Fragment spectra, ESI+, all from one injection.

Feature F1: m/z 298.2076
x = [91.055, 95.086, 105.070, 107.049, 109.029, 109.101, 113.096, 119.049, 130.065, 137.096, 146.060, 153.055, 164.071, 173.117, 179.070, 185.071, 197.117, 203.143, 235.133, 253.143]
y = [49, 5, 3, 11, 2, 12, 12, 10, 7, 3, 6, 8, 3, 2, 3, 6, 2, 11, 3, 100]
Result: By mass alone: 95.086 C7H11+, 91.055 C7H7+. Possible markers: 91.055 (benzyl or tropylium). Eluted at 295 s.

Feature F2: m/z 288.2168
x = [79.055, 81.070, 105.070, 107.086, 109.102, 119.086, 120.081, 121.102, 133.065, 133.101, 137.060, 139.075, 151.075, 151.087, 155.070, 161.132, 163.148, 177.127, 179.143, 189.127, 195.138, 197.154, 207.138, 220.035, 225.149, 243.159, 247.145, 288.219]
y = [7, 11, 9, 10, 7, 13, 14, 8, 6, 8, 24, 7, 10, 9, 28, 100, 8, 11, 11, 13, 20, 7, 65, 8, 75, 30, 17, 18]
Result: Likely formula C15H26O4 ([M+NH4]+, ion C15H30NO4+). Estimated probability 0.84. Eluted at 256 s.
Annotated peaks: 79.055 = C6H7+; 81.070 = C6H9+; 105.070 = C8H9+; 107.086 = C8H11+; 109.102 = C8H13+; 119.086 = C9H11+; 121.102 = C9H13+; 133.065 = C9H9O+; 133.101 = C10H13+; 137.060 = C8H9O2+; 139.075 = C8H11O2+; 151.075 = C9H11O2+; 155.070 = C8H11O3+; 161.132 = C12H17+; 163.148 = C12H19+; 177.127 = C12H17O+; 179.143 = C12H19O+; 189.127 = C13H17O+ (C2H13NO3 lost); 195.138 = C12H19O2+ (C3H11NO2 lost); 197.154 = C12H21O2+ (C3H9NO2 lost); 207.138 = C13H19O2+ (C2H11NO2 lost); 225.149 = C13H21O3+ (C2H9NO lost); 243.159 = C13H23O4+ (C2H7N lost); 288.219 = C15H30NO4+ (precursor)

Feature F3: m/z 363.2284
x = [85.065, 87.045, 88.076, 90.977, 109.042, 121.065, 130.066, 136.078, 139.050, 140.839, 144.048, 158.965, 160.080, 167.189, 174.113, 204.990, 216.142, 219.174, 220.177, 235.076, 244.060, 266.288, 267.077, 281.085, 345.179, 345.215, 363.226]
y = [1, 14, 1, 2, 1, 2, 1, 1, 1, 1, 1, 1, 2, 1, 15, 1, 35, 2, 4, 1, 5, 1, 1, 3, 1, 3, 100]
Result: By mass alone: 174.113 C8H16NO3+, 87.045 C4H7O2+. Eluted at 288 s.

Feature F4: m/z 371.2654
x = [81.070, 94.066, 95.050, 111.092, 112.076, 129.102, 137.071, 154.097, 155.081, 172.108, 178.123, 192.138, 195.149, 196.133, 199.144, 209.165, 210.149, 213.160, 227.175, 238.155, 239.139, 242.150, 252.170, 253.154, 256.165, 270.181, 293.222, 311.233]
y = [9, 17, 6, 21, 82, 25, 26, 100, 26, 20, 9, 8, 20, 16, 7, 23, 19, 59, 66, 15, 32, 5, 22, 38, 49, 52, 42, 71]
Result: Ranked ion formulas (unconfirmed): C18H35N4O4+ 0.62. The first would be C18H34N4O4 as [M+H]+. If C18H35N4O4+: main product ions: 311.233 C17H31N2O3+, 293.222 C17H29N2O2+, 270.181 C13H24N3O3+, 256.165 C12H22N3O3+, 253.154 C13H21N2O3+, 252.170 C13H22N3O2+, 242.150 C11H20N3O3+, 239.139 C12H19N2O3+, 238.155 C12H20N3O2+, 227.175 C12H23N2O2+, 213.160 C11H21N2O2+, 210.149 C12H20NO2+, 209.165 C12H21N2O+, 199.144 C10H19N2O2+, 196.133 C11H18NO2+, 195.149 C11H19N2O+, 192.138 C12H18NO+, 178.123 C11H16NO+, 172.108 C7H14N3O2+, 155.081 C7H11N2O2+, 154.097 C7H12N3O+, 137.071 C7H9N2O+, 129.102 C6H13N2O+, 112.076 C6H10NO+, 111.092 C6H11N2+, 95.050 C6H7O+, 94.066 C6H8N+, 81.070 C6H9+. Eluted at 272 s.

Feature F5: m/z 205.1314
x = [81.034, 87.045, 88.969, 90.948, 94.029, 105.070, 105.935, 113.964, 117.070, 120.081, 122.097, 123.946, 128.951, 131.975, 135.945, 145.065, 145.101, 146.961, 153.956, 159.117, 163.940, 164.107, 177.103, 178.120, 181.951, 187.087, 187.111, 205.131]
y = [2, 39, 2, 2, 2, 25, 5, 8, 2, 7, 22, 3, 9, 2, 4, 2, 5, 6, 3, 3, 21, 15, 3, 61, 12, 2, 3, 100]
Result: Reads as inorganic or metal-containing ion. A better scan would help confirm this. Estimated probability 0.78. Eluted at 269 s.

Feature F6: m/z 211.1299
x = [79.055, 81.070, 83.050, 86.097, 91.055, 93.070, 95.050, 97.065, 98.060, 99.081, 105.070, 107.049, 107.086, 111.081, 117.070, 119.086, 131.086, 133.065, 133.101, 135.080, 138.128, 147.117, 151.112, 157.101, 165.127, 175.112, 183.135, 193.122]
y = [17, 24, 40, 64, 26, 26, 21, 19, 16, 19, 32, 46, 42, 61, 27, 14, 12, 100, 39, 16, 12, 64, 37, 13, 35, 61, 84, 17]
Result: Neutral losses: CO to 183.135. By mass alone: 138.128 C9H16N+, 135.080 C9H11O+, 99.081 C6H11O+. Eluted at 303 s.

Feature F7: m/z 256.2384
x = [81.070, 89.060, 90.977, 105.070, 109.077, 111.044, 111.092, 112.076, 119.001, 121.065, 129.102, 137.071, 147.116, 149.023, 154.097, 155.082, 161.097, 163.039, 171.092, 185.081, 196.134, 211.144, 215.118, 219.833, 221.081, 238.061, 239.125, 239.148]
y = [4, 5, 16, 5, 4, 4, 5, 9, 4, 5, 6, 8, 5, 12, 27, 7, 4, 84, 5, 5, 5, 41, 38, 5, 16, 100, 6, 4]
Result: By mass alone: 129.102 C6H13N2O+, 112.076 C6H10NO+, 111.092 C6H11N2+. Eluted at 270 s.

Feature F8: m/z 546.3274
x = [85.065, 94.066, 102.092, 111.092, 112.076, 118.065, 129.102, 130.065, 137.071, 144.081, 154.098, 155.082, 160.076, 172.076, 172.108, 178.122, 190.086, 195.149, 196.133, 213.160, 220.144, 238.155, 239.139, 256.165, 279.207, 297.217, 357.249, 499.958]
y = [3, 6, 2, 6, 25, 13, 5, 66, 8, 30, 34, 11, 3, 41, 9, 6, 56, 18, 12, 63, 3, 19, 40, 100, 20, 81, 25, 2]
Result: By mass alone: 172.108 C7H14N3O2+, 155.082 C7H11N2O2+, 154.098 C7H12N3O+, 144.081 C10H10N+, 137.071 C7H9N2O+, 130.065 C9H8N+, 129.102 C6H13N2O+, 118.065 C8H8N+, 112.076 C6H10NO+, 111.092 C6H11N2+, 94.066 C6H8N+. Possible markers: 130.065 (indole methylene). Eluted at 291 s.

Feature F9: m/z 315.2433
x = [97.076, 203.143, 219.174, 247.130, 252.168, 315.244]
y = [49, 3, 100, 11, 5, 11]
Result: Best ion formula, uncertain: C20H31N2O+. Likely class: Benzene and substituted derivatives. Estimated probability 0.82. Eluted at 302 s.
Annotated peaks: 97.076 = C5H9N2+; 219.174 = C15H23O+ (C5H8N2 lost); 315.244 = C20H31N2O+ (precursor)

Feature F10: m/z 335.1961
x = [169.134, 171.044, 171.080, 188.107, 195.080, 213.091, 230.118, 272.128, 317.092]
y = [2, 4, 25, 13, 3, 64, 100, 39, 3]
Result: Best ion formula, uncertain: C18H27N2O4+. Estimated probability 0.51. Eluted at 263 s.
Annotated peaks: 171.044 = C11H7O2+; 171.080 = C12H11O+; 188.107 = C12H14NO+; 230.118 = C14H16NO2+; 272.128 = C16H18NO3+ (C2H9NO lost)

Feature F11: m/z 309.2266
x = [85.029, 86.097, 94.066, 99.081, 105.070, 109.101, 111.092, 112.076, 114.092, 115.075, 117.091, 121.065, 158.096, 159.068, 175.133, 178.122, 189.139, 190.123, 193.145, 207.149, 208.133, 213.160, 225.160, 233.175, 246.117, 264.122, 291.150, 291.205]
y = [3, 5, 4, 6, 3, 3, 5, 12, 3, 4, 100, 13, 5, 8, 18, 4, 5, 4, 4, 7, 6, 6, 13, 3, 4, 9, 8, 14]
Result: Likely formula C15H32O6 ([M+H]+, ion C15H33O6+). Likely class: Organooxygen compounds. A better scan would help confirm this. Estimated probability 0.86. Eluted at 253 s.
Ranked candidates for C15H32O6 [M+H]+: PPG (5), CC(O)COC(C)COC(C)COC(C)COC(C)CO: 16%; OCCCOCCCOCCCOCCCOCCCO: 8%; CC(O)COCC(C)OC(C)COCC(C)OC(C)CO: 6%; CC(O)COC(C)COCC(C)OCC(C)OCC(C)O: 4%; CC(O)COCC(C)OCC(C)OCC(C)OCC(C)O (in silico): 3%; something else: 63%
Annotated peaks: 99.081 = C6H11O+; 117.091 = C6H13O2+; 121.065 = C8H9O+; 175.133 = C9H19O3+

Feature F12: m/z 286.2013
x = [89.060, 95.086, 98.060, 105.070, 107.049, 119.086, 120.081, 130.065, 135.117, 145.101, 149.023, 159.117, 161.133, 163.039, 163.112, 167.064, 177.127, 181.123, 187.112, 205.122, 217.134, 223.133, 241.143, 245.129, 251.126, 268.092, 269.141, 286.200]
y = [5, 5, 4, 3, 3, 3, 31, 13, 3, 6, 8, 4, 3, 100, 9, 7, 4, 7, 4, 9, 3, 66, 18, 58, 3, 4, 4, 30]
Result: Best ion formula, uncertain: C15H28NO4+. A better scan would help confirm this. Much of the strong signal is not assigned to this ion. Eluted at 259 s.

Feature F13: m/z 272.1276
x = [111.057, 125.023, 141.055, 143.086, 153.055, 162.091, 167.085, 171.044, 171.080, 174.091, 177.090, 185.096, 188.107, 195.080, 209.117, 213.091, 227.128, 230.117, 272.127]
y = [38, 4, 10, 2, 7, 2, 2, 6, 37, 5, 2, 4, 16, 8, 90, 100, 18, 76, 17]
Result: Likely formula C16H17NO3 ([M+H]+, ion C16H18NO3+). Estimated probability 0.72. Eluted at 263 s.
Annotated peaks: 141.055 = C7H9O3+; 153.055 = C8H9O3+; 171.044 = C11H7O2+; 171.080 = C12H11O+; 174.091 = C11H12NO+ (C5H6O2 lost); 188.107 = C12H14NO+ (C4H4O2 lost); 195.080 = C14H11O+ (C2H7NO2 lost); 213.091 = C14H13O2+ (C2H5NO lost); 230.117 = C14H16NO2+ (C2H2O lost); 272.127 = C16H18NO3+ (precursor)

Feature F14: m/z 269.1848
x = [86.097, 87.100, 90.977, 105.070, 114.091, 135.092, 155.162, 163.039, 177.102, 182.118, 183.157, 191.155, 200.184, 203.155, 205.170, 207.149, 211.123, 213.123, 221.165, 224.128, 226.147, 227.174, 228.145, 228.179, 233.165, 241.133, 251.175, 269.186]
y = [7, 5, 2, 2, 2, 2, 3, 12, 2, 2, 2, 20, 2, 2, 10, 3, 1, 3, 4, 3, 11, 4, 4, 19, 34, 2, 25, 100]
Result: Likely formula C14H24N2O3 ([M+H]+, ion C14H25N2O3+). Estimated probability 0.85. Eluted at 258 s.
Annotated peaks: 86.097 = C5H12N+; 105.070 = C8H9+; 114.091 = C6H12NO+; 135.092 = C8H11N2+; 182.118 = C10H16NO2+ (C4H9NO lost); 191.155 = C12H19N2+ (C2H6O3 lost); 203.155 = C13H19N2+ (CH6O3 lost); 205.170 = C13H21N2+ (CH2O2 + H2O lost); 207.149 = C12H19N2O+ (C2H6O2 lost); 213.123 = C10H17N2O3+ (C4H8 lost); 221.165 = C13H21N2O+ (CH4O2 lost); 224.128 = C12H18NO3+ (C2H7N lost); 233.165 = C14H21N2O+ (2 H2O lost); 251.175 = C14H23N2O2+ (H2O lost); 269.186 = C14H25N2O3+ (precursor)

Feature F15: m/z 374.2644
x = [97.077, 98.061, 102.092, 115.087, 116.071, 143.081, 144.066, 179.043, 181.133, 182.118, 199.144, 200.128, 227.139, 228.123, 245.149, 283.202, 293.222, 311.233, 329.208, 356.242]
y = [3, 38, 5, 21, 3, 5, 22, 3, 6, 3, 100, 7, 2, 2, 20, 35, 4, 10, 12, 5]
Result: Ranked ion formulas (unconfirmed): C18H36N3O5+ 0.47. Neutral losses: C2H7N to 329.208, C3H9NO2 to 283.202. By mass alone: 144.066 C6H10NO3+, 143.081 C6H11N2O2+, 115.087 C5H11N2O+, 98.061 C5H8NO+. Eluted at 295 s.

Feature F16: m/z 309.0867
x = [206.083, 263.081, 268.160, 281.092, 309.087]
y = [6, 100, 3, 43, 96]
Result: Likely Flazin, O=C(O)c1cc2c([nH]c3ccccc32)c(-c2ccc(CO)o2)n1 (C17H12N2O4, [M+H]+). Estimated probability 0.76. Eluted at 290 s.
Ranked candidates for C17H12N2O4 [M+H]+: Flazin, O=C(O)c1cc2c([nH]c3ccccc32)c(-c2ccc(CO)o2)n1: 76%; something else: 24%
Annotated peaks: 263.081 = C16H11N2O2+ (CH2O2 lost); 281.092 = C16H13N2O3+ (CO lost); 309.087 = C17H13N2O4+ (precursor)

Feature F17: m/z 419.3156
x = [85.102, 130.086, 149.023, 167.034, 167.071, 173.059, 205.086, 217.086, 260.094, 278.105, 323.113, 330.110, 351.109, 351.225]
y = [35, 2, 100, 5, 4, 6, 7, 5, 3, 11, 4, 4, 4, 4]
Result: Likely formula C26H42O4 ([M+H]+, ion C26H43O4+). Likely class: Benzene and substituted derivatives. Estimated probability 0.95. Eluted at 286 s.
Ranked candidates for C26H42O4 [M+H]+: Diisononyl phthalate, CC(C)CCCCCCOC(=O)c1ccccc1C(=O)OCCCCCCC(C)C: 30%; Bis(3,5,5-trimethylhexyl) phthalate, CC(CCOC(=O)c1ccccc1C(=O)OCCC(C)CC(C)(C)C)CC(C)(C)C: 6%; Dinonyl phthalate, CCCCCCCCCOC(=O)c1ccccc1C(=O)OCCCCCCCCC: 5%; something else: 59%
Annotated peaks: 85.102 = C6H13+; 149.023 = C8H5O3+; 167.034 = C8H7O4+; 173.059 = C11H9O2+; 205.086 = C12H13O3+; 217.086 = C13H13O3+

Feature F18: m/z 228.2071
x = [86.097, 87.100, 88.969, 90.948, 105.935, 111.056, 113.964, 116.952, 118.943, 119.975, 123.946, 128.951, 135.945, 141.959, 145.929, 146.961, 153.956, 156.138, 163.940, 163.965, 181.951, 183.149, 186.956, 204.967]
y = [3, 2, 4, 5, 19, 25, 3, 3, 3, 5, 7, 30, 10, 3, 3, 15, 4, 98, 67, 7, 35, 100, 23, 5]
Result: Best ion formula, uncertain: C12H26N3O+. A better scan would help confirm this. Estimated probability 0.84. Eluted at 269 s.
Annotated peaks: 111.056 = C5H7N2O+; 156.138 = C9H18NO+ (C3H8N2 lost); 183.149 = C10H19N2O+ (C2H7N lost)

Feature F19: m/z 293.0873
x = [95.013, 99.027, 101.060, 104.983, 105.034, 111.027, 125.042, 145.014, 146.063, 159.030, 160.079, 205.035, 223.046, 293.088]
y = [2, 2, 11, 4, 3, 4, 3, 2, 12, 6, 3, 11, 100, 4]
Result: Ranked ion formulas (unconfirmed): C12H21O4S2+ 0.27; C11H17O9+ 0.22. By mass alone: 101.060 C5H9O2+. Eluted at 275 s.

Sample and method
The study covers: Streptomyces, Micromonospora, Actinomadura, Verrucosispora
Instrument: Q Exactive
Run details: strain: PTE-036; material: bacterial culture crude extract; method: Q Exactive, C18, positive mode; time: 7 days; medium: medium A1; extract: ethyl acetate
Dataset: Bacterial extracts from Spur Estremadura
